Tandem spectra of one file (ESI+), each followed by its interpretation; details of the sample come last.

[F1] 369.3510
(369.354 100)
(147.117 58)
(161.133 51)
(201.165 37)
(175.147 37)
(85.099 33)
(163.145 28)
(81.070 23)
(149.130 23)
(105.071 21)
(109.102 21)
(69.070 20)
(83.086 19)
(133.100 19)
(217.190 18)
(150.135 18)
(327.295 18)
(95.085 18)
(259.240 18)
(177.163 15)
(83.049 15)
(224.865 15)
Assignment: Low-mass fragments fit 161.133 C12H17+, 147.117 C11H15+, 109.102 C8H13+, 95.085 C7H11+, 83.086 C6H11+, 81.070 C6H9+, 69.070 C5H9+.

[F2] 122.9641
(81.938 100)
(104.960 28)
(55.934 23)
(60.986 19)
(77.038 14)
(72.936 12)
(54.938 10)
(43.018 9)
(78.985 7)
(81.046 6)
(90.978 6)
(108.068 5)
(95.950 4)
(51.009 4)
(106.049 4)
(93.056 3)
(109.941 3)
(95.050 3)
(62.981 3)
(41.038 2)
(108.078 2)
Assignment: Likely inorganic or metal-containing ion.

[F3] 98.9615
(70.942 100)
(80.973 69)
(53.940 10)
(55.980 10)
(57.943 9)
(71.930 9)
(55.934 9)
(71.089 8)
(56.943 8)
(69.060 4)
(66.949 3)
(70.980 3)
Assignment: Likely inorganic or metal-containing ion.

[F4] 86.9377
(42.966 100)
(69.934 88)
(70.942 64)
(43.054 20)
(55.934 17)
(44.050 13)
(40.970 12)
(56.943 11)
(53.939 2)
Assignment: Unassigned.

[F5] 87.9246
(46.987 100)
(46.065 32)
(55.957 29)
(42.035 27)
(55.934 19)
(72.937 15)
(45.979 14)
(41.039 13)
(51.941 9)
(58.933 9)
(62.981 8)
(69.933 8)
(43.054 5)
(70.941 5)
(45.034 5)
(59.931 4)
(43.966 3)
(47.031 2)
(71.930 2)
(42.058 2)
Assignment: No confident match or formula.

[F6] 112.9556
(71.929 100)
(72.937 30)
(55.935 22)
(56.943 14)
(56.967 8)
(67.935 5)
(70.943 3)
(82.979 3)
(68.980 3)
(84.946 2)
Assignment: Likely inorganic or metal-containing ion.

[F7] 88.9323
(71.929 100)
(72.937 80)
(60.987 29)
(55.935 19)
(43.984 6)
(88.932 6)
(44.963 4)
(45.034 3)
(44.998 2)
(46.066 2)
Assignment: Likely inorganic or metal-containing ion.

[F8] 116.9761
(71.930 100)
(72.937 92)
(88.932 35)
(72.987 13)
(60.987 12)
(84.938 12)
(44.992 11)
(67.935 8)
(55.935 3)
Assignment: Likely inorganic or metal-containing ion.

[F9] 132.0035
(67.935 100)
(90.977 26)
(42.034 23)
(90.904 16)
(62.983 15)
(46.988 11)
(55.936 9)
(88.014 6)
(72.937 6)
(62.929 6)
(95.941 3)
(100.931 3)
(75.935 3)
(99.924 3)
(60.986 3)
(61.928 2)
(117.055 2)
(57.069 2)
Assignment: Likely inorganic or metal-containing ion.

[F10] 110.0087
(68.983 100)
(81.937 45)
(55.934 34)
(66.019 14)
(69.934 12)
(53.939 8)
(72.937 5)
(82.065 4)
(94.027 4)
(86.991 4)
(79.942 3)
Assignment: Likely inorganic or metal-containing ion.

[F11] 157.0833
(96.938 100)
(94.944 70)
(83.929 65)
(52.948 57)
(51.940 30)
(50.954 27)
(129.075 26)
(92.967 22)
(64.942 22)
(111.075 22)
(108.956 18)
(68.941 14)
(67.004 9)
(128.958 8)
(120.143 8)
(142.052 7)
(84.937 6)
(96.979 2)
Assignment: Likely inorganic or metal-containing ion.

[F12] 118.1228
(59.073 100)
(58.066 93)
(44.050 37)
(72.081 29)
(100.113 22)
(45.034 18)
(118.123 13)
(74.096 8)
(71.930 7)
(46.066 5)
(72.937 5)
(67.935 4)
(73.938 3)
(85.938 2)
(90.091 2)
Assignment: Likely N,N-Diethylethanolamine, CCN(CC)CCO (C6H15NO, [M+H]+). Likely class: Organonitrogen compounds.
Ranked candidates for C6H15NO [M+H]+: N,N-Diethylethanolamine, CCN(CC)CCO, p=80% | something else, p=20%
Peaks: 118.123 C6H16NO+ precursor | 74.096 C4H12N+ (C2H4O lost) | 72.081 C4H10N+ (C2H6O lost) | 58.066 C3H8N+ (C3H8O lost) | 46.066 C2H8N+ (C4H8O lost) | 45.034 C2H5O+ (C4H11N lost) | 44.050 C2H6N+ (C4H10O lost)

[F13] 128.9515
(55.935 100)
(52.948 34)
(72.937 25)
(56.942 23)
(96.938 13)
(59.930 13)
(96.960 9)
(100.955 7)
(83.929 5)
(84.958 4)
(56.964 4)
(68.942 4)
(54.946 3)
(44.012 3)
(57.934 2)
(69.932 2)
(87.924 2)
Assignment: Likely inorganic or metal-containing ion.

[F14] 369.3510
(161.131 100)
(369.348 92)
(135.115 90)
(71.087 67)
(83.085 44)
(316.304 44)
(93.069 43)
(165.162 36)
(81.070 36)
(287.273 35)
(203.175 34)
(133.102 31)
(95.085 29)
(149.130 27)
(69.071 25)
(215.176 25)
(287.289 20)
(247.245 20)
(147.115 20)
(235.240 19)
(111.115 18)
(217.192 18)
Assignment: Low-mass fragments fit 95.085 C7H11+, 93.069 C7H9+, 83.085 C6H11+, 81.070 C6H9+.

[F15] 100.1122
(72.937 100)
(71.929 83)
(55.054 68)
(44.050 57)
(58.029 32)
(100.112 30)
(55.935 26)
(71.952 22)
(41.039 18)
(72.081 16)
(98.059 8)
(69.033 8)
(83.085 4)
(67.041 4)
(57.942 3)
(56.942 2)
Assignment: Likely formula C6H13N ([M+H]+, ion C6H14N+). Much of the strong signal is not assigned to this ion.

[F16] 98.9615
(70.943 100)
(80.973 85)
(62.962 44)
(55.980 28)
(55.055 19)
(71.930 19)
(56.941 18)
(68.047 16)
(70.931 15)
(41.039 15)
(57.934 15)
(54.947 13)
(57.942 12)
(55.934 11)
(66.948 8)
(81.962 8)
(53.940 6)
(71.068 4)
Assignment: Likely inorganic or metal-containing ion.

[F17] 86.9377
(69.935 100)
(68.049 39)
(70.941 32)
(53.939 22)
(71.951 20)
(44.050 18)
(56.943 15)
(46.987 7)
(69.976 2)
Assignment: Unassigned.

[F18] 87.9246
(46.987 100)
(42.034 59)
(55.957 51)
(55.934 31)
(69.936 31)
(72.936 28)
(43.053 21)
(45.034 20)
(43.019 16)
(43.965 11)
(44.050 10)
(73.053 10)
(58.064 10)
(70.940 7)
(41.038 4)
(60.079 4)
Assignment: No annotation.

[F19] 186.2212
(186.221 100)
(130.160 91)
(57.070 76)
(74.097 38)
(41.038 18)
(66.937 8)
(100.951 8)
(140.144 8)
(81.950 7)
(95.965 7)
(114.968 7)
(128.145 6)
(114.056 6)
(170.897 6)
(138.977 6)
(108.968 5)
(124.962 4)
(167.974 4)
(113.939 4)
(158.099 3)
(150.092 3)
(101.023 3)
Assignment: Best ion formula, uncertain: C12H28N+. The call may need more than this one scan.
Peaks: 186.221 C12H28N+ precursor | 130.160 C8H20N+ (C4H8 lost) | 57.070 C4H9+ | 41.038 C3H5+

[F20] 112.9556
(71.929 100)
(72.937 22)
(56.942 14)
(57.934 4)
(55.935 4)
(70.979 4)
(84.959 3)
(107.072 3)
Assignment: Likely inorganic or metal-containing ion.

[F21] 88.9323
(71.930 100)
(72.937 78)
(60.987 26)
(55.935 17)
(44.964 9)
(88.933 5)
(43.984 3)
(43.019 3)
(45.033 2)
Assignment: Likely inorganic or metal-containing ion.

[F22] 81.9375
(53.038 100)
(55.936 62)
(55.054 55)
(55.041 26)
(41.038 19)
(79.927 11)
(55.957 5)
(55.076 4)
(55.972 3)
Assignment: Not annotated.

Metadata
Organism or sample type: Homo sapiens
Instrument: 6545 Q-TOF LC/MS
Title: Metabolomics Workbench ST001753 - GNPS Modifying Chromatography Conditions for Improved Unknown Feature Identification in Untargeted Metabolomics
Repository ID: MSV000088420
